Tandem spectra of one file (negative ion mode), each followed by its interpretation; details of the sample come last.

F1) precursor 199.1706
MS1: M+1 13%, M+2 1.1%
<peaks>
  <p mz="163.994" I="0.008"/>
  <p mz="181.160" I="0.055" assignment="C12H21O- loss of H2O"/>
  <p mz="183.179" I="0.015"/>
  <p mz="199.171" I="1.000" assignment="C12H23O2- (precursor)"/>
</peaks>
Ion C12H23O2-, likely [M-H]- of C12H24O2; structure open. Retention 7.1 min.
Ranked candidates for C12H24O2 [M-H]-: Dodecanoic acid, CCCCCCCCCCCC(=O)O: 0.32; 3,8-dimethyldecanoic acid, CCC(C)CCCCC(C)CC(=O)O: 0.05; not listed: 0.63

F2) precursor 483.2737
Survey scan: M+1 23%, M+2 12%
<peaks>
  <p mz="152.998" I="0.104"/>
  <p mz="227.034" I="0.086"/>
  <p mz="245.043" I="0.131" assignment="C6H14O8P-"/>
  <p mz="247.051" I="0.067"/>
  <p mz="255.234" I="1.000" assignment="C16H31O2-"/>
  <p mz="256.236" I="0.229"/>
  <p mz="395.947" I="0.050"/>
  <p mz="483.269" I="0.083" assignment="C22H44O9P- (precursor)"/>
</peaks>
A weak lead: LPG 16:0, C22H45O9P, [M-H]-. Retention 7.1 min.

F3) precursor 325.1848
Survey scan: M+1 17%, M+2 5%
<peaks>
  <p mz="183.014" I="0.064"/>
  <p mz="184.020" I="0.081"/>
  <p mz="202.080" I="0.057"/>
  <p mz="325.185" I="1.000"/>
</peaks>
Composition C18H29O3S-; not identified further. A better scan would help confirm this. Retention 7.1 min.

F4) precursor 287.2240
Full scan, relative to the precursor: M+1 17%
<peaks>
  <p mz="183.175" I="0.281" assignment="C12H23O- loss of C4H8O3"/>
  <p mz="239.224" I="0.219"/>
  <p mz="241.217" I="0.821" assignment="C15H29O2- loss of CH2O2"/>
  <p mz="287.222" I="1.000" assignment="C16H31O4- (precursor)"/>
</peaks>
Ion formula probably C16H31O4-. Retention 7.1 min.

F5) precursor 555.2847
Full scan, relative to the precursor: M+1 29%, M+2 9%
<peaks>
  <p mz="126.905" I="0.015"/>
  <p mz="182.997" I="0.008" assignment="C4H7O6S-"/>
  <p mz="225.008" I="0.044" assignment="C6H9O7S-"/>
  <p mz="255.234" I="0.008" assignment="C16H31O2-"/>
  <p mz="299.045" I="0.008" assignment="C9H15O9S-"/>
  <p mz="475.342" I="0.021"/>
  <p mz="476.346" I="0.010"/>
  <p mz="512.701" I="0.006"/>
  <p mz="552.928" I="0.006"/>
  <p mz="555.285" I="1.000" assignment="C25H47O11S- (precursor)"/>
</peaks>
Ion C25H47O11S-, likely [M-H]- of C25H48O11S; structure open. Class: Glycerolipids. Retention 7.0 min.

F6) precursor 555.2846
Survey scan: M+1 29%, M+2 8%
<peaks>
  <p mz="126.907" I="0.012"/>
  <p mz="164.987" I="0.011" assignment="C4H5O5S-"/>
  <p mz="225.007" I="0.040" assignment="C6H9O7S-"/>
  <p mz="253.093" I="0.013" assignment="C9H17O8-"/>
  <p mz="299.045" I="0.010" assignment="C9H15O9S-"/>
  <p mz="475.346" I="0.016"/>
  <p mz="476.349" I="0.011"/>
  <p mz="555.285" I="1.000" assignment="C25H47O11S- (precursor)"/>
</peaks>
Ion C25H47O11S-, likely [M-H]- of C25H48O11S; structure open. Class: Glycerolipids. Retention 7.1 min.

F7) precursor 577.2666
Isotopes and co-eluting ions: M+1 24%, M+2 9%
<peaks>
  <p mz="126.904" I="0.064"/>
  <p mz="299.045" I="1.000" assignment="C9H15O9S-"/>
  <p mz="300.048" I="0.248"/>
  <p mz="339.037" I="0.107" assignment="C9H16NaO10S-"/>
</peaks>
A weak lead: SQMG 16:0, C25H48O11S, [M+Na-2H]-. Another ion of the same compound would help confirm this. Retention 7.1 min.

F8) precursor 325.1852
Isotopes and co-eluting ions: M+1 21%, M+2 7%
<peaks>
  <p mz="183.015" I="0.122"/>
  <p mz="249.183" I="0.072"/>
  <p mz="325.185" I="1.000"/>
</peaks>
Composition C18H29O3S-; not identified further. A better scan would help confirm this. Retention 7.1 min.

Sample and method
Species: Asparagopsis taxiformis
MS platform: Bruker timsTOF
Time: Summer
Material: gametophyte thalli
Sampling year: 2021
Sample metadata: temp: 29; month: 8
Data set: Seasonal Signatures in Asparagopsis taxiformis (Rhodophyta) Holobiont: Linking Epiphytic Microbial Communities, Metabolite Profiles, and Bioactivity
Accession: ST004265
